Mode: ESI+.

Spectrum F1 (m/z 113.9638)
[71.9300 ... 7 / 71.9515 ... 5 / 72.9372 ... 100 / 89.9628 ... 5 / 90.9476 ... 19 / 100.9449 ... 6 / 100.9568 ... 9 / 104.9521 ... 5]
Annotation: Reads as inorganic or metal-containing ion. Eluted at 811 s.

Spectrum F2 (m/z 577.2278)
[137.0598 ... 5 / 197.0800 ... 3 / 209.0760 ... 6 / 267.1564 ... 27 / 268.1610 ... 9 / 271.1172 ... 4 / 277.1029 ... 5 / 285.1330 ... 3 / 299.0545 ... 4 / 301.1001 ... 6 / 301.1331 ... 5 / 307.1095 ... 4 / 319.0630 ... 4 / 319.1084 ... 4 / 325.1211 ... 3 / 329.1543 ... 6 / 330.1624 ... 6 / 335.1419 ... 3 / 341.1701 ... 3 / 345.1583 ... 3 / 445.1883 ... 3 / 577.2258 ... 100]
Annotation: Mass differences fit C5H8O4 to 445.1883. Eluted at 241 s.

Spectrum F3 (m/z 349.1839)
[95.0864 ... 4 <C7H11+> / 113.0609 ... 4 <C6H9O2+> / 123.0816 ... 4 / 154.0611 ... 5 / 181.0832 ... 7 / 185.0824 ... 4 <C9H13O4+> / 349.1844 ... 100 <C14H30NaO8+ precursor>]
Annotation: [M+Na]+ of C14H30O8, probably heptaethylene glycol, OCCOCCOCCOCCOCCOCCOCCO. Class: Organooxygen compounds. This ion alone may not settle the call. Eluted at 174 s.

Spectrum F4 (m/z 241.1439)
[81.0718 ... 11 / 95.0849 ... 25 <C7H11+> / 97.0628 ... 14 / 105.0702 ... 17 <C8H9+> / 107.0863 ... 23 <C8H11+> / 109.0648 ... 15 <C7H9O+> / 109.1013 ... 29 <C8H13+> / 119.0848 ... 21 <C9H11+> / 121.0640 ... 20 / 121.1003 ... 28 / 122.1044 ... 11 / 123.0806 ... 100 / 123.1170 ... 18 <C9H15+> / 124.0836 ... 20 / 125.0589 ... 10 <C7H9O2+> / 125.0961 ... 11 <C8H13O+> / 133.1016 ... 13 <C10H13+> / 136.0839 ... 10 / 137.0960 ... 22 / 149.0968 ... 13 <C10H13O+ (C3H8O3 lost)> / 159.1153 ... 11 <C12H15+ (CH6O4 lost)> / 163.1104 ... 17 <C11H15O+ (C2H6O3 lost)>]
Annotation: Ion C13H21O4+, likely [M+H]+ of C13H20O4; structure open. Eluted at 628 s.
Ranked candidates for C13H20O4 [M+H]+: COC12CC(C)(C)C(OC(C)=O)C(C=C1C)O2 0.07 | Unedone, CC1=CC(=O)CC(C)(C)C12OC2C(O)C(C)O 0.05 | Zopfiellin B, COC(=O)CCC(C)C1=CC(=O)C(C)(O)CC1 0.04 | something else 0.84

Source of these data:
MS platform: maXis
Sample metadata: method: C18 RP-UHPLC, positive ESI, Bruker maXis Impact HD; run type: blank
Project: feeding study
